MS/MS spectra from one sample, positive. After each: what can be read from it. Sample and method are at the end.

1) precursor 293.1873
91.0556, 6 [C7H7+]; 93.0713, 6 [C7H9+]; 95.0692, 4; 95.0838, 5; 98.0061, 7; 105.0713, 5 [C8H9+ (C8H16N2O3 lost)]; 108.0819, 56 [C7H10N+ (C9H15NO3 lost)]; 117.0705, 8 [C9H9+ (C7H16N2O3 lost)]; 118.0793, 5; 119.0862, 4; 122.1005, 5; 126.0945, 8; 131.0842, 4; 133.1001, 6; 138.0374, 12; 145.1028, 4; 147.1194, 4; 150.0939, 17 [C9H12NO+ (C7H13NO2 lost)]; 151.0890, 4 [C8H11N2O+ (C8H14O2 lost)]; 151.1138, 9 [C10H15O+ (C6H10N2O2 lost)]; 154.9347, 4; 157.1021, 4 [C12H13+ (C4H12N2O3 lost)]; 166.0895, 8; 168.1029, 100 [C9H14NO2+ (C7H11NO lost)]; 169.1065, 7; 187.0940, 4; 226.1512, 4; 233.1592, 6; 241.1332, 4; 274.2136, 5
Interpretation: Ion formula C16H25N2O3+; adduct and structure open. A better scan would help confirm this. Confidence 0.94. tR 4.3 min.

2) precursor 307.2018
83.0874, 3; 93.0712, 3; 95.0864, 3; 105.0713, 5 [C8H9+]; 108.0848, 3; 121.0909, 6; 122.0979, 73 [C8H12N+ (C9H15NO3 lost)]; 123.1010, 5; 126.0931, 8 [C7H12NO+ (C10H15NO2 lost)]; 131.0888, 4; 134.0992, 3; 135.1164, 4; 136.0776, 4 [C8H10NO+ (C9H17NO2 lost)]; 150.0903, 5; 161.0962, 3; 164.0722, 8 [C9H10NO2+ (C8H17NO lost)]; 164.1074, 16 [C10H14NO+ (C7H13NO2 lost)]; 165.0968, 3; 180.1014, 15 [C10H14NO2+ (C7H13NO lost)]; 182.1186, 100 [C10H16NO2+ (C7H11NO lost)]; 183.1220, 12; 247.1806, 18 [C15H23N2O+ (C2H4O2 lost)]
Interpretation: Tentative composition C17H27N2O3+. Confidence 0.51. tR 4.4 min.

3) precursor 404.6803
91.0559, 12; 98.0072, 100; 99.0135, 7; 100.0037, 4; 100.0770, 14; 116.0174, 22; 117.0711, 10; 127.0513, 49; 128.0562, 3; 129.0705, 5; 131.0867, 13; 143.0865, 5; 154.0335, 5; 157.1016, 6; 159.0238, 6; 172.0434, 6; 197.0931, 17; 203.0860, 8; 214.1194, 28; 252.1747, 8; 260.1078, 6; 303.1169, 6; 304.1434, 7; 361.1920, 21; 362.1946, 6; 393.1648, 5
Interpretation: Small ions: 131.0867 C10H11+, 117.0711 C9H9+. tR 4.6 min.

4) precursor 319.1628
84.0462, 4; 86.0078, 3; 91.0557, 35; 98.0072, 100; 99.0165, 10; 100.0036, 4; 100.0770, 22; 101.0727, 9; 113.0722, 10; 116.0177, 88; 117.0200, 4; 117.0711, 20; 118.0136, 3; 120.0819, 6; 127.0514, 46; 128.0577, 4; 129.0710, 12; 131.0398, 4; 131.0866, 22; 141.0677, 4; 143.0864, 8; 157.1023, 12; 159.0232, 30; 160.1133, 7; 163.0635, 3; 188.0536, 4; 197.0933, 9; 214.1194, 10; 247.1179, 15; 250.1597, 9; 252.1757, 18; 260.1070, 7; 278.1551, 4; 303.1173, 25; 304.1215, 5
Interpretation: Small ions: 160.1133 C11H14N+, 131.0866 C10H11+, 120.0819 C8H10N+, 117.0711 C9H9+, 113.0722 C5H9N2O+, 101.0727 C4H9N2O+, 91.0557 C7H7+. tR 4.4 min.

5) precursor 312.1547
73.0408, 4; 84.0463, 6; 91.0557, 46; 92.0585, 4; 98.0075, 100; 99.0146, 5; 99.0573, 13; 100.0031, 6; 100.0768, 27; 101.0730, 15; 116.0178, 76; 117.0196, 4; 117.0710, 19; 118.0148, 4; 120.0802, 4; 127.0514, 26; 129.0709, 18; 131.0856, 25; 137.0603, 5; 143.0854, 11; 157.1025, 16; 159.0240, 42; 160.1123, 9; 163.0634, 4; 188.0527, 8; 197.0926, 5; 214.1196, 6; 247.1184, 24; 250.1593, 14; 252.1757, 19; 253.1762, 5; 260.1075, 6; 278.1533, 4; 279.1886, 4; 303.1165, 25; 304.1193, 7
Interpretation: Small ions: 157.1025 C12H13+, 117.0710 C9H9+, 101.0730 C4H9N2O+, 100.0031 C3H2NO3+, 99.0573 C4H7N2O+, 91.0557 C7H7+, 84.0463 C4H6NO+. tR 4.3 min.

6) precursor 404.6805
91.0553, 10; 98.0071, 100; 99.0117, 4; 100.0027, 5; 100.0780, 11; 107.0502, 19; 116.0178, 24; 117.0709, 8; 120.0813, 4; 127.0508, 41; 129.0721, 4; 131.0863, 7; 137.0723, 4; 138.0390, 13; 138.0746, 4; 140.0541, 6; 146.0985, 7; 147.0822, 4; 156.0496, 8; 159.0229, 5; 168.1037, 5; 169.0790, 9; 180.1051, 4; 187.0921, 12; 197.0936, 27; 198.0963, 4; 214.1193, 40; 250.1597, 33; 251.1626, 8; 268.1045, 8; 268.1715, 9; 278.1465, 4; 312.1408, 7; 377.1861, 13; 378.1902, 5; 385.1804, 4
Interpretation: Small ions: 117.0709 C9H9+, 100.0780 C5H10NO+, 91.0553 C7H7+. tR 4.4 min.

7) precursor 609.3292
124.0772, 5 [C7H10NO+]; 164.0720, 4; 180.1030, 100 [C10H14NO2+]; 181.1059, 11; 182.0811, 6; 303.1711, 40; 304.1739, 8; 359.1971, 4; 482.2297, 5 [C26H32N3O6+ (C7H13NO lost)]; 484.2479, 4; 484.2784, 7
Interpretation: Likely formula C33H44N4O7 ([M+H]+, ion C33H45N4O7+). Class: Tetrapyrroles and derivatives. Confidence 0.86. tR 4.5 min.
Possible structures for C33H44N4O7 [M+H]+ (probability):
  CCC1=C(C)C(Cc2[nH]c(Cc3[nH]c(CC4NC(=O)C(C)=C4CCO)c(C)c3CCC(=O)O)c(CCC(=O)O)c2C)NC1=O: 30%
  CC=C1C(=O)NC(Cc2[nH]c(Cc3[nH]c(=CC4NC(=O)C(C)C4CC)c(=CO)c3CCC(=O)O)c(CCC(=O)O)c2C)C1C: 4%
  CCC1C(=O)NC(Cc2[nH]c(Cc3[nH]c(C=C4NC(=O)C(C)C4CC)c(C)c3CCC(=O)O)c(CCC(=O)O)c2C)C1=CO: 4%
  other: 62%

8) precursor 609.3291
124.0769, 6 [C7H10NO+]; 164.0719, 4; 180.1031, 100 [C10H14NO2+]; 181.1063, 12; 182.0820, 6 [C9H12NO3+]; 287.1407, 4; 303.1713, 42; 304.1744, 8; 359.1976, 5; 482.2298, 6 [C26H32N3O6+ (C7H13NO lost)]; 484.2811, 10 [C27H38N3O5+ (C6H7NO2 lost)]
Interpretation: Likely formula C33H44N4O7 ([M+H]+, ion C33H45N4O7+). Class: Tetrapyrroles and derivatives. Confidence 0.86. tR 4.5 min.
Possible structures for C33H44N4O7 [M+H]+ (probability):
  CCC1=C(C)C(Cc2[nH]c(Cc3[nH]c(CC4NC(=O)C(C)=C4CCO)c(C)c3CCC(=O)O)c(CCC(=O)O)c2C)NC1=O: 30%
  CC=C1C(=O)NC(Cc2[nH]c(Cc3[nH]c(=CC4NC(=O)C(C)C4CC)c(=CO)c3CCC(=O)O)c(CCC(=O)O)c2C)C1C: 4%
  CCC1C(=O)NC(Cc2[nH]c(Cc3[nH]c(C=C4NC(=O)C(C)C4CC)c(C)c3CCC(=O)O)c(CCC(=O)O)c2C)C1=CO: 4%
  other: 62%

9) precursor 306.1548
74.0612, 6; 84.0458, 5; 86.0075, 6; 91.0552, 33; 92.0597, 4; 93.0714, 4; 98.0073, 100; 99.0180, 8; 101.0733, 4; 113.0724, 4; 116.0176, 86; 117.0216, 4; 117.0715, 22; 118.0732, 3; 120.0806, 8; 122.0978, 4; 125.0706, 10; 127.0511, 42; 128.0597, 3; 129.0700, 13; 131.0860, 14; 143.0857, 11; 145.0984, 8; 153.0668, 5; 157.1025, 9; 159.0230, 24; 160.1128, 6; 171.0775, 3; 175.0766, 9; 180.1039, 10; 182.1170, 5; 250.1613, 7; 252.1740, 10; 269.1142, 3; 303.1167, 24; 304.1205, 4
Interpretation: Small ions: 157.1025 C12H13+, 117.0715 C9H9+, 99.0180 C3H3N2O2+, 91.0552 C7H7+, 74.0612 C3H8NO+. tR 4.3 min.

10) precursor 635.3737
100.0768, 5 [C5H10NO+ methylene-morpholinium]; 127.0514, 6 [C5H7N2O2+]; 131.0867, 3; 171.0962, 4; 197.0929, 7 [C9H13N2O3+]; 214.1199, 15 [C9H16N3O3+]; 252.1758, 3; 361.1924, 18 [C23H25N2O2+]; 362.1948, 5; 447.2760, 7; 448.2602, 100; 449.2638, 33; 450.2652, 4; 465.2862, 95; 466.2898, 30; 467.2932, 5; 635.3724, 6 [precursor]
Interpretation: [M+H]+ of C35H50N6O3S, probably CC(C)c1nc(CN(C)C(=O)NC(CCN2CCOCC2)C(=O)NC(CCC(N)Cc2ccccc2)Cc2ccccc2)cs1. Class: Carboxylic acids and derivatives. Confidence 0.77. tR 4.2 min.
Possible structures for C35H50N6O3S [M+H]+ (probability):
  CC(C)c1nc(CN(C)C(=O)NC(CCN2CCOCC2)C(=O)NC(CCC(N)Cc2ccccc2)Cc2ccccc2)cs1: 77%
  other: 23%

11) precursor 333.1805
91.0550, 16 [C7H7+]; 98.0067, 11; 114.0563, 8 [C5H8NO2+]; 117.0714, 22 [C9H9+]; 120.0806, 13 [C8H10N+]; 123.0459, 8 [C7H7O2+]; 131.0861, 24 [C10H11+]; 132.0878, 8; 133.0647, 10 [C9H9O+]; 138.0386, 100; 139.0408, 11; 139.0878, 8 [C7H11N2O+ (C11H14O3 lost)]; 140.0534, 10; 143.0864, 10 [C11H11+ (C7H14N2O4 lost)]; 153.0673, 16 [C7H9N2O2+ (C11H16O2 lost)]; 156.0478, 11; 157.1039, 10 [C12H13+ (C6H12N2O4 lost)]; 169.0817, 26; 180.1022, 8 [C10H14NO2+ (C8H11NO2 lost)]; 183.0779, 33 [C8H11N2O3+ (C10H14O lost)]; 195.0603, 46; 227.1225, 12; 241.1343, 8 [C15H17N2O+ (C3H8O3 lost)]; 242.1422, 8 [C12H20NO4+ (C6H5N lost)]; 243.1505, 29 [C15H19N2O+ (C3H6O3 lost)]; 245.1295, 37 [C14H17N2O2+ (C4H8O2 lost)]; 250.1005, 12; 252.1729, 28; 257.1652, 53 [C16H21N2O+ (C2H4O3 lost)]; 258.1715, 8; 260.1529, 13; 274.2155, 12; 292.2314, 11; 301.1554, 16 [C17H21N2O3+ (CH4O lost)]; 302.1618, 26; 333.1812, 10 [precursor]
Interpretation: Likely formula C18H24N2O4 ([M+H]+, ion C18H25N2O4+). A better scan would help confirm this. Confidence 0.83. tR 4.2 min.

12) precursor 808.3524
98.0071, 11 [C4H4NS+]; 100.0774, 6 [C5H10NO+]; 197.0927, 4 [C9H13N2O3+]; 214.1196, 5 [C9H16N3O3+]; 250.1605, 5; 347.1584, 4; 461.2561, 6; 463.2693, 8; 464.2649, 4; 505.2445, 18; 506.2491, 7; 507.2588, 7; 508.2612, 3; 560.2698, 11; 561.2693, 7; 578.2763, 4; 604.2585, 29; 605.2593, 11; 606.2631, 4; 622.2685, 100; 623.2710, 40; 624.2712, 11; 808.3505, 19 [precursor]
Interpretation: Likely formula C40H53N7O7S2 ([M+H]+, ion C40H54N7O7S2+). Class: Carboxylic acids and derivatives. Confidence 0.76. tR 4.4 min.
Possible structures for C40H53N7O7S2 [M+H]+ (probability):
  CN(Cc1csc(C(C)(C)O)n1)C(=O)NC(CCN1CCOCC1)C(=O)NC(Cc1ccccc1)C(O)CC(Cc1ccccc1)NC(=O)OCc1cncs1 (in silico): 4%
  CN(Cc1csc(C(C)(C)O)n1)C(=O)NC(CCN1CCOCC1)C(=O)NC(CCC(Cc1ccccc1)NC(=O)OCc1cncs1)C(O)c1ccccc1 (in silico): 4%
  CN(Cc1csc(C(C)(C)O)n1)C(=O)NC(CCN1CCOCC1)C(=O)NC(CCC(Cc1ccccc1)NC(=O)OCc1cncs1)Cc1ccccc1O (in silico): 3%
  other: 89%

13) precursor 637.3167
98.0073, 34 [C4H4NS+ from *Cc1cncs1]; 100.0770, 15 [C5H10NO+ methylene-morpholinium]; 127.0515, 6 [C5H7N2O2+]; 141.0669, 6 [C6H9N2O2+]; 197.0932, 5 [C9H13N2O3+]; 214.1199, 9 [C9H16N3O3+]; 228.1352, 21 [C10H18N3O3+ from *C(=O)C(CCN1CCOCC1)NC(=O)NC]; 250.1604, 6; 252.1755, 8; 332.1478, 8; 349.1746, 15; 361.1922, 8; 378.2184, 6; 393.1640, 6; 410.1903, 8; 446.2443, 15; 448.2598, 19; 449.2628, 6; 463.2712, 9; 491.2657, 18; 492.2689, 6; 493.2273, 24; 494.2302, 8; 519.2062, 13 [C28H31N4O4S+ (C5H14N2O lost)]; 545.2585, 25; 546.2610, 9; 550.2480, 27 [C29H36N5O4S+ (C4H9NO lost)]; 551.2509, 10; 562.2845, 15 [C31H40N5O3S+ (C2H5NO2 lost)]; 563.2877, 6; 580.2952, 19 [C31H42N5O4S+ (C2H3NO lost)]; 581.2982, 7; 606.2739, 100 [C32H40N5O5S+ (CH5N lost)]; 607.2769, 40; 608.2764, 10; 637.3157, 56 [precursor]
Interpretation: [M+H]+ of C33H44N6O5S, probably CNC(=O)NC(CCN1CCOCC1)C(=O)NC(CCC(Cc1ccccc1)NC(=O)OCc1cncs1)Cc1ccccc1. Confidence 0.79. tR 4.4 min.
Possible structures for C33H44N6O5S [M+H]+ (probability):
  CNC(=O)NC(CCN1CCOCC1)C(=O)NC(CCC(Cc1ccccc1)NC(=O)OCc1cncs1)Cc1ccccc1: 79%
  other: 21%

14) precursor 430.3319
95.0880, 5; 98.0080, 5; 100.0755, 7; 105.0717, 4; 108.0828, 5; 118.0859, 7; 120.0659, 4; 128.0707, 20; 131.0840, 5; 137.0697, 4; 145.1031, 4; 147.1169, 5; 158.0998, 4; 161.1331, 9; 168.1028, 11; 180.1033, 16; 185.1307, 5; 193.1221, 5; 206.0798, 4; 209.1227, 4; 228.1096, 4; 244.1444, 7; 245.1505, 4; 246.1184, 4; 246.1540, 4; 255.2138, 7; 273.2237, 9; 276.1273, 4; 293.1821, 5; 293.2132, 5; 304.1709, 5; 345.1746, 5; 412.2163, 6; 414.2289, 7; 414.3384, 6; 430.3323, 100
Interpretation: Tentative composition C27H44NO3+. tR 4.3 min.

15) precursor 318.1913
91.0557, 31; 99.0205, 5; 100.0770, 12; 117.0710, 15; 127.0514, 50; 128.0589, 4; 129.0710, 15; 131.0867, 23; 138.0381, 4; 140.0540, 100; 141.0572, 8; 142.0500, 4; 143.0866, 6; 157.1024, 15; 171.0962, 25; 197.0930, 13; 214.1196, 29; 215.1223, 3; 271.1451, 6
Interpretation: Small ions: 131.0867 C10H11+, 129.0710 C10H9+, 117.0710 C9H9+, 91.0557 C7H7+. tR 4.2 min.

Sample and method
Sample origin: Homo sapiens
Acquired on: maXis
Preparation in this study: Feces extracted in 50% MeOH with sulfamethazine, diluted 10x, C18 reversed-phase UHPLC on a Bruker maXis Impact QTOF.
Clinical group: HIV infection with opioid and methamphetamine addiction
Treatment: with buffer
Extract: 50% methanol
Method: C18 RP-UHPLC, Bruker maXis Impact
Material: feces
Project: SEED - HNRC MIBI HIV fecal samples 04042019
